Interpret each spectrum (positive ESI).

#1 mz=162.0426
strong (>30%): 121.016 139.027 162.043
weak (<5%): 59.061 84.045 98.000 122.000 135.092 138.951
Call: Likely calcium adduct ion: CaC2H10N4O2+. Estimated probability 0.67. tR 6.3 min.

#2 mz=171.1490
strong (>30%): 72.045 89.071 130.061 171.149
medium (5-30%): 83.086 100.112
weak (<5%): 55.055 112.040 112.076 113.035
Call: Likely formula C9H18N2O ([M+H]+, ion C9H19N2O+). tR 6.3 min.

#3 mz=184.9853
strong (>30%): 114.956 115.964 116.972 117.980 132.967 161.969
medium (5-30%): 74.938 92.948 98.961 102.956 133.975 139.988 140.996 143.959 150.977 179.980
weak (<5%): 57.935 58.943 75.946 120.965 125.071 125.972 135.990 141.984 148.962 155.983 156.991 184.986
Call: Reads as inorganic or metal-containing ion. Estimated probability 0.80. tR 6.2 min.

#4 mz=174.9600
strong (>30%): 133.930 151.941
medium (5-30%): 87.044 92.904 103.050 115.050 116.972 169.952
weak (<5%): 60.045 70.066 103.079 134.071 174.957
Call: Reads as inorganic or metal-containing ion. Estimated probability 0.80. tR 6.4 min.

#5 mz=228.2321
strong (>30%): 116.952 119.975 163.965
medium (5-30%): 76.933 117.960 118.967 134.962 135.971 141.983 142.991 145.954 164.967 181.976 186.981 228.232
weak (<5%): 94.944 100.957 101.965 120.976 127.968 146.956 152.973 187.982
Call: Reads as inorganic or metal-containing ion. Estimated probability 0.80. tR 6.2 min.

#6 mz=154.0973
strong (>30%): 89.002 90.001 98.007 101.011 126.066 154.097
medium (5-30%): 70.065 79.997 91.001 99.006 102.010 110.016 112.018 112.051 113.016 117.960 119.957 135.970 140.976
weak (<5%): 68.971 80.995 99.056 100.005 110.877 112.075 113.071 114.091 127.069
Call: Likely formula C7H11N3O ([M+H]+, ion C7H12N3O+). Some main peaks are unassigned, so the spectrum may be mixed. tR 6.3 min.

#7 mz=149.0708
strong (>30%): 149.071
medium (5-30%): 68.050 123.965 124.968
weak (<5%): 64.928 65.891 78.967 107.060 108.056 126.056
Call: Likely formula C8H8N2O ([M+H]+, ion C8H9N2O+). tR 6.4 min.

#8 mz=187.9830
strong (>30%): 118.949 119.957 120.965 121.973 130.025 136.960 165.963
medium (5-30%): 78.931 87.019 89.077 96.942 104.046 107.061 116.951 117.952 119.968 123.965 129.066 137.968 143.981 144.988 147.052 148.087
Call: Reads as inorganic or metal-containing ion. Estimated probability 0.80. tR 6.3 min.

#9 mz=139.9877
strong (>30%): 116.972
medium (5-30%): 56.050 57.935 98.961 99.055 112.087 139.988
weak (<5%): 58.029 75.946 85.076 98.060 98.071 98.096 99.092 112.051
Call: Likely nickel adduct ion: NiC4H6N2+. Estimated probability 0.60. tR 6.3 min.

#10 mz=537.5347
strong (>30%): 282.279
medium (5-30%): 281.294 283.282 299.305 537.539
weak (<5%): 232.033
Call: Tentatively N-[2-(hexadecanoylamino)ethyl]hexadecanamide, CCCCCCCCCCCCCCCC(=O)NCCNC(=O)CCCCCCCCCCCCCCC or a related isomer (C34H68N2O2, [M+H]+). Estimated probability 0.68. tR 6.2 min.
Peak formulas, by exact mass: m/z 281.294 C18H37N2+ | m/z 282.279 C18H36NO+ | m/z 299.305 C18H39N2O+ | m/z 537.539 C34H69N2O2+ precursor
Ranked candidates for C34H68N2O2 [M+H]+: N-[2-(hexadecanoylamino)ethyl]hexadecanamide, CCCCCCCCCCCCCCCC(=O)NCCNC(=O)CCCCCCCCCCCCCCC: 68% | not listed: 32%

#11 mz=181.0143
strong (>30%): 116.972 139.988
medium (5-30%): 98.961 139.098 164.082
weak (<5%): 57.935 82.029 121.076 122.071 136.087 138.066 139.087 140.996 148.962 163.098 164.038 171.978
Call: Reads as inorganic or metal-containing ion. This scan alone may not settle the call. Estimated probability 0.70. tR 6.4 min.

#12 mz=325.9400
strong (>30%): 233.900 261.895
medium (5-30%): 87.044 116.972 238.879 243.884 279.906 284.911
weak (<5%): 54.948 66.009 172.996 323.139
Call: Reads as inorganic or metal-containing ion. Estimated probability 0.80. tR 6.3 min.

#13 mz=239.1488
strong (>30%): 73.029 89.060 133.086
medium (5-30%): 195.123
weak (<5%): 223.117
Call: [M+H]+ of C10H22O6, probably pentaethylene glycol, OCCOCCOCCOCCOCCO. Estimated probability 0.88. tR 6.3 min.
Peak formulas, by exact mass: m/z 73.029 C3H5O2+ loss of C7H18O4 | m/z 89.060 C4H9O2+ loss of C6H14O4 | m/z 133.086 C6H13O3+ loss of C4H10O3 | m/z 195.123 C8H19O5+ loss of C2H4O | m/z 223.117 C9H19O6+ loss of CH4
Ranked candidates for C10H22O6 [M+H]+: pentaethylene glycol, OCCOCCOCCOCCOCCO: 88% | not listed: 12%

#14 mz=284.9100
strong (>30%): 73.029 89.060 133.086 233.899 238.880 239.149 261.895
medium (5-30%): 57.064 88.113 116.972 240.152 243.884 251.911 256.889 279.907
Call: Reads as inorganic or metal-containing ion. Estimated probability 0.80. tR 6.4 min.

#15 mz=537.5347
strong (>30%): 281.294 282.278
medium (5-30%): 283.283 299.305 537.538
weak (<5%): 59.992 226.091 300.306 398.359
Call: Tentatively N-[2-(hexadecanoylamino)ethyl]hexadecanamide, CCCCCCCCCCCCCCCC(=O)NCCNC(=O)CCCCCCCCCCCCCCC or a related isomer (C34H68N2O2, [M+H]+). Estimated probability 0.68. tR 6.4 min.
Peak formulas, by exact mass: m/z 281.294 C18H37N2+ | m/z 282.278 C18H36NO+ | m/z 299.305 C18H39N2O+ | m/z 537.538 C34H69N2O2+ precursor
Ranked candidates for C34H68N2O2 [M+H]+: N-[2-(hexadecanoylamino)ethyl]hexadecanamide, CCCCCCCCCCCCCCCC(=O)NCCNC(=O)CCCCCCCCCCCCCCC: 68% | not listed: 32%

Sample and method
Source given for the study: environmental samples
Acquired on: Q Exactive
Preparation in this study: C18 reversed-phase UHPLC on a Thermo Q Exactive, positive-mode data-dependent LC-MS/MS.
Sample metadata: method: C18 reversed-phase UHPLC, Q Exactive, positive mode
Study: EMP 500 Metabolomics
